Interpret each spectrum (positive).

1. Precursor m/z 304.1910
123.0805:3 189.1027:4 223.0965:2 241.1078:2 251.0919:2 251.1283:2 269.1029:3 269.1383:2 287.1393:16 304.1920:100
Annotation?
Best ion formula, uncertain: C18H26NO3+. RT = 3.6 min

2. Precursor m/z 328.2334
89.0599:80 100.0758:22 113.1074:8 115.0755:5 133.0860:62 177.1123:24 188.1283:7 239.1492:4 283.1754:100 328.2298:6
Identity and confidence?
Best ion formula, uncertain: C14H34NO7+. Likely class: Organooxygen compounds. Estimated probability 0.90. RT = 3.0 min.
Peak formulas, by exact mass: m/z 89.0599 C4H9O2+ | m/z 115.0755 C6H11O2+ | m/z 133.0860 C6H13O3+ | m/z 177.1123 C8H17O4+ | m/z 239.1492 C10H23O6+ (C4H11NO lost) | m/z 283.1754 C12H27O7+ (C2H7N lost) | m/z 328.2298 C14H34NO7+ (precursor)

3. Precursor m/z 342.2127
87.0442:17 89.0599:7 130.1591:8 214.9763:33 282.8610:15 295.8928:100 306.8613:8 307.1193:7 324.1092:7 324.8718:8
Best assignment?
Ion C14H32NO8+, likely [M+NH4]+ of C14H28O8; structure open. Much of the strong signal is not assigned to this ion. RT = 3.0 min

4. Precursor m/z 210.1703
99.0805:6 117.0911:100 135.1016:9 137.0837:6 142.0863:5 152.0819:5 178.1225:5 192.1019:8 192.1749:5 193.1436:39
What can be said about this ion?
Ion C9H24NO4+, likely [M+NH4]+ of C9H20O4; structure open. Likely class: Organooxygen compounds. This scan alone may not settle the call. Estimated probability 0.89. RT = 3.5 min.
Peak formulas, by exact mass: m/z 99.0805 C6H11O+ | m/z 117.0911 C6H13O2+ (C3H11NO2 lost) | m/z 135.1016 C6H15O3+ (C3H9NO lost) | m/z 193.1436 C9H21O4+ (NH3 lost)

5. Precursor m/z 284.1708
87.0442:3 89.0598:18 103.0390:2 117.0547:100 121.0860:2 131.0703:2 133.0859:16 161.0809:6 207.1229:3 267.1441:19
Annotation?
[M+NH4]+ of C11H22O7; best candidate, uncertain: COC(=O)COCCOCCOCCOCCO. Likely class: Carboxylic acids and derivatives. Estimated probability 0.69. RT = 3.4 min.
Structure candidates for C11H22O7 [M+NH4]+, most likely first: COC(=O)COCCOCCOCCOCCO: 0.69 | not listed: 0.31
Peak formulas, by exact mass: m/z 89.0598 C4H9O2+ | m/z 117.0547 C5H9O3+ | m/z 133.0859 C6H13O3+ | m/z 267.1441 C11H23O7+ (NH3 lost)

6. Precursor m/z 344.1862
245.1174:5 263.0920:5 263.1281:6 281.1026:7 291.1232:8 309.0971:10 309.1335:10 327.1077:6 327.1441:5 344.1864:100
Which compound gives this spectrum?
No confident match or formula. RT = 3.8 min

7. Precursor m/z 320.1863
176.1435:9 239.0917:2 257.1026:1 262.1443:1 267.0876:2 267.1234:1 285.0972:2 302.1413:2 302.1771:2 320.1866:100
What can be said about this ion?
Best ion formula, uncertain: C18H26NO4+. Estimated probability 0.75. RT = 3.4 min.
Peak formulas, by exact mass: m/z 176.1435 C12H18N+ | m/z 262.1443 C15H20NO3+ (C3H6O lost) | m/z 320.1866 C18H26NO4+ (precursor)

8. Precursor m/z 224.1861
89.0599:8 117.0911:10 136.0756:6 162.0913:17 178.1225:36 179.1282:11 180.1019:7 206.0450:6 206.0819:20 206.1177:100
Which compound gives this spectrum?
Best ion formula, uncertain: C10H26NO4+. The call may need more than this one scan. RT = 3.0 min

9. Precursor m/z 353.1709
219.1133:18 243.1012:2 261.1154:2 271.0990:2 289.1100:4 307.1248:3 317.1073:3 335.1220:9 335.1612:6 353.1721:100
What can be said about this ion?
Losses from the precursor: H2O to 335.1612. RT = 3.2 min

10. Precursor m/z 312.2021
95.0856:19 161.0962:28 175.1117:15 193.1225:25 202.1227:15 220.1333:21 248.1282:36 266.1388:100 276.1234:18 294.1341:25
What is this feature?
The ion is C13H30NO7+. This scan alone may not settle the call. RT = 3.4 min

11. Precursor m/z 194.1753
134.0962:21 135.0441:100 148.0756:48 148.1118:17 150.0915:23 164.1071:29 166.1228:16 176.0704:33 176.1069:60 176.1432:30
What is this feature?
Unassigned. RT = 3.3 min

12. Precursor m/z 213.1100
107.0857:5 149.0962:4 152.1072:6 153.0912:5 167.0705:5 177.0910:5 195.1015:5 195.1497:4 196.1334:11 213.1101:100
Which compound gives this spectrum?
Best ion formula, uncertain: C9H18NaO4+. RT = 3.3 min

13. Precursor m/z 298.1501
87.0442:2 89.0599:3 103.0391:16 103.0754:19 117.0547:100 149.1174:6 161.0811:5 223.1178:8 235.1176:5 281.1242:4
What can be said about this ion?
[M+NH4]+ of C11H20O8; best candidate, uncertain: COC(=O)COCCOCCOCCOCC(=O)O. Likely class: Carboxylic acids and derivatives. Estimated probability 0.57. RT = 3.5 min.
Structure candidates for C11H20O8 [M+NH4]+, most likely first: COC(=O)COCCOCCOCCOCC(=O)O: 0.57 | not listed: 0.43
Peak formulas, by exact mass: m/z 103.0391 C4H7O3+ | m/z 103.0754 C5H11O2+ | m/z 117.0547 C5H9O3+ | m/z 149.1174 C7H17O3+ | m/z 161.0811 C7H13O4+ | m/z 223.1178 C9H19O6+ (C2H5NO2 lost) | m/z 235.1176 C10H19O6+ (CH5NO2 lost)

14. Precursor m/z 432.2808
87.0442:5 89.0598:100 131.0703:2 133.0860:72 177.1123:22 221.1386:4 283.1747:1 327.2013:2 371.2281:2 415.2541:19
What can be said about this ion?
[M+NH4]+ of C18H38O10, probably Nonaethylene glycol, OCCOCCOCCOCCOCCOCCOCCOCCOCCO. Likely class: Organooxygen compounds. Estimated probability 0.88. RT = 3.9 min.
Structure candidates for C18H38O10 [M+NH4]+, most likely first: Nonaethylene glycol, OCCOCCOCCOCCOCCOCCOCCOCCOCCO: 0.88 | not listed: 0.12
Peak formulas, by exact mass: m/z 87.0442 C4H7O2+ | m/z 89.0598 C4H9O2+ (*CCOCCO) | m/z 133.0860 C6H13O3+ (*CCOCCOCCO) | m/z 177.1123 C8H17O4+ (*CCOCCOCCOCCO) | m/z 415.2541 C18H39O10+ (NH3 lost)

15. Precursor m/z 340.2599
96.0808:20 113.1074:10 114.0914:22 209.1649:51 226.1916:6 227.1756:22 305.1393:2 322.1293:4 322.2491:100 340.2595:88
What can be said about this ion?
[M+H]+ of C18H33N3O3; best candidate, uncertain: O=C1CCCCCNC(=O)CCCCCNC(=O)CCCCCN1. Likely class: Lactams. Estimated probability 0.69. RT = 3.8 min.
Structure candidates, most likely first: O=C1CCCCCNC(=O)CCCCCNC(=O)CCCCCN1 as [M+H]+: 0.69 | 6-[6-(6-aminohexanoylamino)hexanoylamino]hexanoic acid, NCCCCCC(=O)NCCCCCC(=O)NCCCCCC(=O)O as [M+H-H2O]+: 0.03 | not listed: 0.28
Peak formulas, by exact mass: m/z 96.0808 C6H10N+ | m/z 113.1074 C6H13N2+ | m/z 114.0914 C6H12NO+ | m/z 209.1649 C12H21N2O+ | m/z 226.1916 C12H24N3O+ | m/z 227.1756 C12H23N2O2+ | m/z 322.2491 C18H32N3O2+ (H2O lost) | m/z 340.2595 C18H34N3O3+ (precursor)

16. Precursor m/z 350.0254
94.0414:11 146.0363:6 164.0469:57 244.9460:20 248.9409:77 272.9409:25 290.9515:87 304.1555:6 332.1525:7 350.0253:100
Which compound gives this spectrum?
Losses from the precursor: C3H9N to 290.9515. Ranked ion formulas (unconfirmed): C16H13ClNO4S+ 0.35. RT = 3.0 min

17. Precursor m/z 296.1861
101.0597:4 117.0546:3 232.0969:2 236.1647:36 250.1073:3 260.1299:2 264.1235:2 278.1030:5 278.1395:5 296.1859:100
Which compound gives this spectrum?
Best ion formula, uncertain: C16H26NO4+. Estimated probability 0.88. RT = 3.9 min.
Peak formulas, by exact mass: m/z 101.0597 C5H9O2+ | m/z 117.0546 C5H9O3+ | m/z 236.1647 C14H22NO2+ (C2H4O2 lost) | m/z 296.1859 C16H26NO4+ (precursor)

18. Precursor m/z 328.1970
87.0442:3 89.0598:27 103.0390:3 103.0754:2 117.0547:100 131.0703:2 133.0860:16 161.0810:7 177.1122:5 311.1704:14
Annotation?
[M+NH4]+ of C13H26O8, probably COC(=O)COCCOCCOCCOCCOCCO. Likely class: Carboxylic acids and derivatives. Estimated probability 0.73. RT = 3.8 min.
Structure candidates for C13H26O8 [M+NH4]+, most likely first: COC(=O)COCCOCCOCCOCCOCCO: 0.73 | not listed: 0.27
Peak formulas, by exact mass: m/z 89.0598 C4H9O2+ (*CCOCCO) | m/z 117.0547 C5H9O3+ | m/z 133.0860 C6H13O3+ (*CCOCCOCCO) | m/z 161.0810 C7H13O4+ | m/z 177.1122 C8H17O4+ (*CCOCCOCCOCCO) | m/z 311.1704 C13H27O8+ (NH3 lost)

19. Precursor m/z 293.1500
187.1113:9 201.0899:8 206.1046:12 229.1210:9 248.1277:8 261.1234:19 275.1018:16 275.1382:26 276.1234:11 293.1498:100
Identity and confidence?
Ion C15H21N2O4+, likely [M+H]+ of C15H20N2O4; structure open. Estimated probability 0.83. RT = 3.9 min.
Peak formulas, by exact mass: m/z 187.1113 C13H15O+ | m/z 206.1046 C11H14N2O2+• | m/z 248.1277 C14H18NO3+ (CH3NO lost) | m/z 261.1234 C14H17N2O3+ (CH4O lost) | m/z 276.1234 C15H18NO4+ (NH3 lost) | m/z 293.1498 C15H21N2O4+ (precursor)

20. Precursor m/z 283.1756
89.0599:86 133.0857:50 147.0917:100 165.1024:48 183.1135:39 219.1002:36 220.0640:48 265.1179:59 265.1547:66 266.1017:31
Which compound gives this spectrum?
Low-mass fragments fit 165.1024 C9H13N2O+, 147.0917 C9H11N2+, 133.0857 C6H13O3+, 89.0599 C4H9O2+. RT = 3.0 min

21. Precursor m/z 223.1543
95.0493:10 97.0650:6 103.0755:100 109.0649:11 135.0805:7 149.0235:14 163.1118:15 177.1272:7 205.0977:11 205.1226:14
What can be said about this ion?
[M+H]+ of C10H22O5; a weak lead is Tetraglyme, COCCOCCOCCOCCOC or something close to it. Estimated probability 0.56. RT = 3.8 min.
Peak formulas, by exact mass: m/z 95.0493 C6H7O+ | m/z 97.0650 C6H9O+ | m/z 103.0755 C5H11O2+ | m/z 109.0649 C7H9O+ | m/z 135.0805 C9H11O+ (CH12O4 lost)

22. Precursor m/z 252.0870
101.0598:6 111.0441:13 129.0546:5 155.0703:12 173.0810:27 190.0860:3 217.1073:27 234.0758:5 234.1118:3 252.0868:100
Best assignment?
Losses from the precursor: H2O to 234.0758. Low-mass fragments fit 173.0810 C8H13O4+, 155.0703 C8H11O3+, 129.0546 C6H9O3+, 111.0441 C6H7O2+, 101.0598 C5H9O2+. RT = 3.5 min

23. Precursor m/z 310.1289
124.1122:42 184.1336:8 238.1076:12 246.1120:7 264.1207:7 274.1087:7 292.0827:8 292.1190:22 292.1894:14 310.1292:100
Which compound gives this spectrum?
Best ion formula, uncertain: C15H20NO6+. Estimated probability 0.79. RT = 3.0 min.
Peak formulas, by exact mass: m/z 124.1122 C8H14N+ | m/z 238.1076 C12H16NO4+ (C3H4O2 lost) | m/z 246.1120 C14H16NO3+ (CH2O2 + H2O lost) | m/z 292.1190 C15H18NO5+ (H2O lost) | m/z 310.1292 C15H20NO6+ (precursor)

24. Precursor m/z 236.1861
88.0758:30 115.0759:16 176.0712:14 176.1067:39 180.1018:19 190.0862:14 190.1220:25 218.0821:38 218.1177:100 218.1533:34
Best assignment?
Best ion formula, uncertain: C11H26NO4+. RT = 3.2 min

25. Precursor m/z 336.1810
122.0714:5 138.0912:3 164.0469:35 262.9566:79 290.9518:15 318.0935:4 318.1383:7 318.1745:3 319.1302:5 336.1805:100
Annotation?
Best ion formula, uncertain: C18H26NO5+. The call may need more than this one scan. RT = 2.9 min

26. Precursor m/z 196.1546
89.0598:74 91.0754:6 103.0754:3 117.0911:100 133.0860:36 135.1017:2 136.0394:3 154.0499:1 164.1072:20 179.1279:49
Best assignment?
[M+NH4]+ of C8H18O4, probably 2-[2-(2-Ethoxyethoxy)ethoxy]ethanol, CCOCCOCCOCCO. Likely class: Organooxygen compounds. Estimated probability 0.74. RT = 3.0 min.
Structure candidates for C8H18O4 [M+NH4]+, most likely first: 2-[2-(2-Ethoxyethoxy)ethoxy]ethanol, CCOCCOCCOCCO: 0.74 | not listed: 0.26
Peak formulas, by exact mass: m/z 89.0598 C4H9O2+ | m/z 91.0754 C4H11O2+ | m/z 117.0911 C6H13O2+ (*CCOCCOCC) | m/z 133.0860 C6H13O3+ (C2H9NO lost) | m/z 179.1279 C8H19O4+ (NH3 lost)

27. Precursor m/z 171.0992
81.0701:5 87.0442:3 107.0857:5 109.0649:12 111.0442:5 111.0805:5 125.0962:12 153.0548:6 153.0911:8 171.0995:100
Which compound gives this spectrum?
The ion is C7H16NaO3+. This ion alone may not settle the call. RT = 3.1 min

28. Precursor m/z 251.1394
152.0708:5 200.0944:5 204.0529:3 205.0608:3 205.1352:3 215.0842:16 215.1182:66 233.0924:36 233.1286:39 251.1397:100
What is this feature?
Ion C13H19N2O3+, likely [M+H]+ of C13H18N2O3; structure open. Estimated probability 0.73. RT = 3.0 min.
Peak formulas, by exact mass: m/z 152.0708 C8H10NO2+ (C5H9NO lost) | m/z 215.1182 C13H15N2O+ (2 H2O lost) | m/z 233.1286 C13H17N2O2+ (H2O lost) | m/z 251.1397 C13H19N2O3+ (precursor)

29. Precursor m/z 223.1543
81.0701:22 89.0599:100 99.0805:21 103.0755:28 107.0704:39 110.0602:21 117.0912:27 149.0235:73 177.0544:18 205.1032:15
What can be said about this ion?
Low-mass fragments fit 117.0912 C6H13O2+, 110.0602 C6H8NO+, 107.0704 C4H11O3+, 103.0755 C5H11O2+, 89.0599 C4H9O2+. RT = 3.3 min

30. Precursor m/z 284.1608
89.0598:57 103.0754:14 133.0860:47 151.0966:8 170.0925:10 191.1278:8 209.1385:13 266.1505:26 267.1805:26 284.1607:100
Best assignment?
Best ion formula, uncertain: C13H22N3O4+. This scan alone may not settle the call. Estimated probability 0.89. RT = 3.6 min.
Peak formulas, by exact mass: m/z 89.0598 C4H9O2+ | m/z 103.0754 C5H11O2+ | m/z 133.0860 C6H13O3+ | m/z 151.0966 C6H15O4+ | m/z 170.0925 C7H12N3O2+ | m/z 191.1278 C9H19O4+ (C4H3N3 lost) | m/z 266.1505 C13H20N3O3+ (H2O lost) | m/z 284.1607 C13H22N3O4+ (precursor)

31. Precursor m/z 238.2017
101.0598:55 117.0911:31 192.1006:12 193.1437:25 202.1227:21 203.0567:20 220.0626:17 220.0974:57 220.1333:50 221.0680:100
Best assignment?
Best ion formula, uncertain: C11H28NO4+. This scan alone may not settle the call. RT = 3.3 min

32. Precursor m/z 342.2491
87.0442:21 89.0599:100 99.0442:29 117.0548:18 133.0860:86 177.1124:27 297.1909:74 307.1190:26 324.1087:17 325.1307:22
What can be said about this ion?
Ion C15H36NO7+, likely [M+NH4]+ of C15H32O7; structure open. Estimated probability 0.82. RT = 3.5 min.
Peak formulas, by exact mass: m/z 87.0442 C4H7O2+ | m/z 89.0599 C4H9O2+ | m/z 99.0442 C5H7O2+ | m/z 117.0548 C5H9O3+ | m/z 133.0860 C6H13O3+ | m/z 177.1124 C8H17O4+ | m/z 297.1909 C13H29O7+ (C2H7N lost)

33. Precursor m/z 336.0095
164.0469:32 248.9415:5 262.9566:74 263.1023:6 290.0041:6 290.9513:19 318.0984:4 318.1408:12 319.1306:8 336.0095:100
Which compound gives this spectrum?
Losses from the precursor: C2H7N to 290.9513. Ranked ion formulas (unconfirmed): C8H12NNaO10P+ 0.21; C15H11ClNO4S+ 0.15. RT = 2.9 min

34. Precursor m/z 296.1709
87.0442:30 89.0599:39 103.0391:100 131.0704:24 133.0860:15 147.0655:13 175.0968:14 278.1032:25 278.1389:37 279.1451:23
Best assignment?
[M+NH4]+ of C12H22O7; best candidate, uncertain: 1,4,7,10,13,16-hexaoxacyclooctadecan-2-one, O=C1COCCOCCOCCOCCOCCO1. Estimated probability 0.62. RT = 3.7 min.
Structure candidates for C12H22O7 [M+NH4]+, most likely first: 1,4,7,10,13,16-hexaoxacyclooctadecan-2-one, O=C1COCCOCCOCCOCCOCCO1: 0.62 | not listed: 0.38
Peak formulas, by exact mass: m/z 87.0442 C4H7O2+ | m/z 89.0599 C4H9O2+ | m/z 103.0391 C4H7O3+ | m/z 131.0704 C6H11O3+ | m/z 133.0860 C6H13O3+ | m/z 147.0655 C6H11O4+ | m/z 175.0968 C8H15O4+

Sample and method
Source given for the study: environmental samples
Acquired on: Q Exactive
Preparation in this study: DOM extracted from seawater by solid-phase extraction (PPL cartridges); analysed by LC-MS on a Q Exactive.
Material: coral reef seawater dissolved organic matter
Extract: solid-phase extraction (PPL)
Method: Q Exactive LC-MS
Setting: coral reef
Data set: DOM - Curacao Coral Reef
